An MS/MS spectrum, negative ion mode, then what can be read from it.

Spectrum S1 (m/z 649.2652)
strong (>30%): 59.0138 [C2H3O2-] 61.9883 121.0296 [C7H5O2-] 133.0660 [C9H9O-] 147.0453 [C9H7O2-] 177.0557 [C10H9O3-] 649.2645 [C36H41O11- precursor]
medium (5-30%): 99.0454 [C5H7O2-] 131.0502 [C9H7O-] 135.0449 [C8H7O2-] 145.0295 [C9H5O2-] 531.2390 [C32H35O7-] 573.2504 [C34H37O8-] 605.2759 [C35H41O9-] 617.2379
weak (<5%): 71.0136 [C3H3O2-] 83.0501 [C5H7O-] 119.0497 [C8H7O-] 191.0705 219.0654 427.2109 563.2650
Result: Ion formula probably C36H41O11-. CE 27.5.

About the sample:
Organism listed for the study: Melia azedarach
Instrument: Q Exactive
Study: Reference metabolome of Melia azedarach, several tissues, redundant spectra removed
